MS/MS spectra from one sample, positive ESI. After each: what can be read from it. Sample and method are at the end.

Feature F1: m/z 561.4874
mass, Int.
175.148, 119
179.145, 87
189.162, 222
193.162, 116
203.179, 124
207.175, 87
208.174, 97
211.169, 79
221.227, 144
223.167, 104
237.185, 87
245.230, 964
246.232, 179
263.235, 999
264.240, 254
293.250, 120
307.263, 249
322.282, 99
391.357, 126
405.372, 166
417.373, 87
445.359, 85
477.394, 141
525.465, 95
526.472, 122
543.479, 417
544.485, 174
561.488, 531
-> Ion formula C36H65O4+; adduct and structure open. This scan alone may not settle the call. RT 8.1 min.

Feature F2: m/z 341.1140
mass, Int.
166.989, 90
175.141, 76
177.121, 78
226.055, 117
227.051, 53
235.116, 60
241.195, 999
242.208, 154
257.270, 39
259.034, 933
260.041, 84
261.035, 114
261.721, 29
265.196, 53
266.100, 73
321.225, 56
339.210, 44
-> Ion formula C19H21N2S2+; adduct and structure open. This scan alone may not settle the call. Some main peaks are unassigned, so the spectrum may be mixed. RT 8.2 min.

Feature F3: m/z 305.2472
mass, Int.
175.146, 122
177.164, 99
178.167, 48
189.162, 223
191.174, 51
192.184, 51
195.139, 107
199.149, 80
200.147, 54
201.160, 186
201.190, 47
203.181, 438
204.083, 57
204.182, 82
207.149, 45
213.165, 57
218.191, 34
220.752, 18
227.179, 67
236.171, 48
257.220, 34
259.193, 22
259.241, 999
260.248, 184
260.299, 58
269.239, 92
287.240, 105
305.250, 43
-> Likely formula C20H32O2 ([M+H]+, ion C20H33O2+). This scan alone may not settle the call. Estimated probability 0.73. RT 8.2 min.
Annotated peaks: m/z 305.250 C20H33O2+ precursor; m/z 260.248 C19H32+•; m/z 259.241 C19H31+ loss of CH2O2; m/z 227.179 C17H23+ loss of C3H10O2; m/z 195.139 C12H19O2+ loss of C8H14; m/z 177.164 C13H21+ loss of C7H12O2
Structure candidates for C20H32O2 [M+H]+, most likely first: 8(14)-Abietenic acid, CC(C)C1C=C2CCC3C(C)(C(=O)O)CCCC3(C)C2CC1, p=16%; CCC1(C)CCC2(C)C(CCC3C4(C)CCCC32OC4=O)C1, p=5%; 8-Abietenic acid, CC(C)C1CCC2=C(CCC3C(C)(C(=O)O)CCCC23C)C1, p=5%; something else, p=74%

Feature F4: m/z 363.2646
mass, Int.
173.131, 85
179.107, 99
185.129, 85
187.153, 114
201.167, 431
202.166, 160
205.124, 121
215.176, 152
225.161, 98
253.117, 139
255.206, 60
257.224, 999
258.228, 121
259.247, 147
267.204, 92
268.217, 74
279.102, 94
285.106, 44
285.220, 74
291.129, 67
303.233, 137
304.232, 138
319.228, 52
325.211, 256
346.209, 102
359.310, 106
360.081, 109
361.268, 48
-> Ion formula probably C21H35N2O3+. This scan alone may not settle the call. RT 7.8 min.

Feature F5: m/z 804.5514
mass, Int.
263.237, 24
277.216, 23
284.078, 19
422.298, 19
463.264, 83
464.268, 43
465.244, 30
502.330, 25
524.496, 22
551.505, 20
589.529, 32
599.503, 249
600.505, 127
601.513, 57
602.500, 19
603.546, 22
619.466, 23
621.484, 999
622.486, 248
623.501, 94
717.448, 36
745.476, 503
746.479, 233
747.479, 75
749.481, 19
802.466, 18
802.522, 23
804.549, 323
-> A weak lead: PC 36:4, C44H80NO8P, [M+Na]+. Estimated probability 0.54. RT 8.4 min.
Annotated peaks: m/z 804.549 C44H80NNaO8P+ precursor; m/z 745.476 C41H71NaO8P+ loss of C3H9N

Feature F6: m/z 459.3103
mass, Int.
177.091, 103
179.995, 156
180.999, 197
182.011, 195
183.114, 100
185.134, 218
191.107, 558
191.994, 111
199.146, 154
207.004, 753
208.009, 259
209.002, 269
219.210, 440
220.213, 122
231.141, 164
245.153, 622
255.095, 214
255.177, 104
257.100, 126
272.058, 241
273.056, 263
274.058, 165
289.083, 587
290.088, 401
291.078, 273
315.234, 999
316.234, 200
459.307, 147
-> Ion formula probably C28H43O5+. Some main peaks are unassigned, so the spectrum may be mixed. RT 8.0 min.

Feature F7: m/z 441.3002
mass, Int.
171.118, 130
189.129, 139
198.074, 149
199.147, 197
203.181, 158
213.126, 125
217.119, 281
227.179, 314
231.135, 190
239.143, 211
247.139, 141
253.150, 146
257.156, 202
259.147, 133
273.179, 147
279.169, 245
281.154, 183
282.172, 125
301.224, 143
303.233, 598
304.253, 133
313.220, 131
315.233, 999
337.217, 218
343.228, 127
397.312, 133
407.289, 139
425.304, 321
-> Ion formula probably C28H41O4+. RT 8.3 min.

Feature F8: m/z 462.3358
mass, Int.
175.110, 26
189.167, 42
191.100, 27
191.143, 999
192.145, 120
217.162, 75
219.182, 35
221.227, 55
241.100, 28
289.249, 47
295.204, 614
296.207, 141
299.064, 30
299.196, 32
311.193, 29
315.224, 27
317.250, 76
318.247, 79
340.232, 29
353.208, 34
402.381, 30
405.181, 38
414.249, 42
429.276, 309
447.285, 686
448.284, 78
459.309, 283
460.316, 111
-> Likely formula C31H40O2 ([M+NH4]+, ion C31H44NO2+). RT 8.2 min.

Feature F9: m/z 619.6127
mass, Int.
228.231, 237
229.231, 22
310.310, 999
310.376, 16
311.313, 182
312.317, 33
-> Ion formula probably C40H79N2O2+. Estimated probability 0.77. RT 8.5 min.
Annotated peaks: m/z 310.310 C20H40NO+; m/z 228.231 C14H30NO+

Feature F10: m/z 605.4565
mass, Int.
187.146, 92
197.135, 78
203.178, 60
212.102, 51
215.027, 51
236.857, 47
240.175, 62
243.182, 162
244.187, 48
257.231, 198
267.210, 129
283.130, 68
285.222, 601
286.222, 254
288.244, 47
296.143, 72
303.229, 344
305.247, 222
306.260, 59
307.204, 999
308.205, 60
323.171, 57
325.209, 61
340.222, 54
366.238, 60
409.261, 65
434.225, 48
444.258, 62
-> Ion formula probably C40H61O4+. This ion alone may not settle the call. Estimated probability 0.79. RT 7.8 min.
Annotated peaks: m/z 307.204 C22H27O+; m/z 305.247 C20H33O2+; m/z 285.222 C20H29O+; m/z 267.210 C20H27+

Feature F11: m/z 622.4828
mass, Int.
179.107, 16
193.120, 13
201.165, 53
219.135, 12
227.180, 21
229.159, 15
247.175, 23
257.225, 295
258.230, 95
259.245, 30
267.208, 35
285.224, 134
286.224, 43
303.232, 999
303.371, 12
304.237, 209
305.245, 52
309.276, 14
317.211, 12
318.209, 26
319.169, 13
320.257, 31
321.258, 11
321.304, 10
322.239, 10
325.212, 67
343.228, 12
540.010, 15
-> Ion formula C40H64NO4+; adduct and structure open. This scan alone may not settle the call. Estimated probability 0.92. RT 7.8 min.
Annotated peaks: m/z 303.232 C20H31O2+; m/z 257.225 C19H29+

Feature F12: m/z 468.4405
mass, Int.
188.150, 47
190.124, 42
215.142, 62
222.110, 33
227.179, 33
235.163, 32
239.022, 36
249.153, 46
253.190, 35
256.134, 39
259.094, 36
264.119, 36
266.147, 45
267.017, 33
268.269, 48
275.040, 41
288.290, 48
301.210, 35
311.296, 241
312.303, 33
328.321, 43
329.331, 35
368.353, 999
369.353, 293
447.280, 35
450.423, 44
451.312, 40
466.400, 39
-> Ion formula C29H58NO3+; adduct and structure open. This scan alone may not settle the call. Estimated probability 0.96. RT 8.1 min.
Annotated peaks: m/z 369.353 C27H45+ loss of C2H13NO3; m/z 368.353 C23H46NO2+ loss of C6H12O; m/z 328.321 C20H42NO2+ loss of C9H16O; m/z 288.290 C17H38NO2+ loss of C12H20O

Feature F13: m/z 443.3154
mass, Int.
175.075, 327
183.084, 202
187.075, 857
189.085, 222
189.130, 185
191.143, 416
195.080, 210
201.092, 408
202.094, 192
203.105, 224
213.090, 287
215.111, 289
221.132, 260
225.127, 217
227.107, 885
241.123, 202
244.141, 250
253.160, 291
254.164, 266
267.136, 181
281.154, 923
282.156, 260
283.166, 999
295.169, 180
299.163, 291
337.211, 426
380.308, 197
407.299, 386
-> Ion formula probably C28H43O4+. Some main peaks are unassigned, so the spectrum may be mixed. RT 8.2 min.

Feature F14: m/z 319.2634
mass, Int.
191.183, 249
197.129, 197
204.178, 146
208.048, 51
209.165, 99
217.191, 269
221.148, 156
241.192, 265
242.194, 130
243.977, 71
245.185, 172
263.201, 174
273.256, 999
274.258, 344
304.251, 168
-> Ion formula probably C21H35O2+. Some main peaks are unassigned, so the spectrum may be mixed. RT 8.4 min.

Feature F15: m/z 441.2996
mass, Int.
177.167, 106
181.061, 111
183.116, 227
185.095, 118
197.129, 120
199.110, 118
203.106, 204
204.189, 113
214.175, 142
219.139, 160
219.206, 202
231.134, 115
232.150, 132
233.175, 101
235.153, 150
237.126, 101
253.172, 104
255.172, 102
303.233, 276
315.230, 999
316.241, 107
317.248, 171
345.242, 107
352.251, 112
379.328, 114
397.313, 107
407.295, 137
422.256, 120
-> Ion formula C28H41O4+; adduct and structure open. RT 8.3 min.

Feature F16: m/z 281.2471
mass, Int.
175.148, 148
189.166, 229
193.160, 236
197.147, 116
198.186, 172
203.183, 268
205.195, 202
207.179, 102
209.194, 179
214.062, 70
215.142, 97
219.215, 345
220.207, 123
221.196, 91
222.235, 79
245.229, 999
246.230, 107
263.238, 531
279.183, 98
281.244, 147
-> Likely formula C18H32O2 ([M+H]+, ion C18H33O2+). RT 8.1 min.

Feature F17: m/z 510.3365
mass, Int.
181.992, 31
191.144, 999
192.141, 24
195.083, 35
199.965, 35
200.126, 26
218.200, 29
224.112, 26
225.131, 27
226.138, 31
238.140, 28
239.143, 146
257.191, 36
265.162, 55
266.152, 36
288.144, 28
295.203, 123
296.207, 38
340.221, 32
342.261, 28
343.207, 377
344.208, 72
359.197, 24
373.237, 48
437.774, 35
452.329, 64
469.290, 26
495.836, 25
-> Likely formula C35H40O2 ([M+NH4]+, ion C35H44NO2+). This scan alone may not settle the call. Estimated probability 0.70. RT 8.2 min.
Annotated peaks: m/z 452.329 C33H42N+ loss of C2H2O2; m/z 343.207 C25H27O+ loss of C10H17NO; m/z 239.143 C17H19O+; m/z 191.144 C13H19O+

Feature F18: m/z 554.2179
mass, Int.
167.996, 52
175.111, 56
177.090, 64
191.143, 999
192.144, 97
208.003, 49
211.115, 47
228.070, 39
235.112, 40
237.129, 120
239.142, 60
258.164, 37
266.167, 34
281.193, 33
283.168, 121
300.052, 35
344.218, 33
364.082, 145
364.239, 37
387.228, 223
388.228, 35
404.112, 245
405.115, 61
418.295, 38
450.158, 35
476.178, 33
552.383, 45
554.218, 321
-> Ion formula probably C34H36NO2S2+. Estimated probability 0.59. RT 8.4 min.
Annotated peaks: m/z 554.218 C34H36NO2S2+ precursor; m/z 364.082 C21H18NOS2+ loss of C13H18O; m/z 283.168 C19H23O2+; m/z 239.142 C17H19O+; m/z 211.115 C12H19OS+; m/z 191.143 C13H19O+; m/z 177.090 C11H13O2+; m/z 175.111 C12H15O+

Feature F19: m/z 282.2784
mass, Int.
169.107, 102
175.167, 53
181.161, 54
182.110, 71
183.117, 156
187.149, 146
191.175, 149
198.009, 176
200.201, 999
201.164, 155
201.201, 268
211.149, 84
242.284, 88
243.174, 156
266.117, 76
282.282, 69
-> Likely formula C18H35NO ([M+H]+, ion C18H36NO+). Some main peaks are unassigned, so the spectrum may be mixed. RT 7.8 min.

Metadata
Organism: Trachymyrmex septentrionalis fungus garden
MS platform: maXis
Method: C18 reversed phase, ESI, maXis Q-TOF
Material: fungus garden
Extract: dichloromethane/methanol
Project: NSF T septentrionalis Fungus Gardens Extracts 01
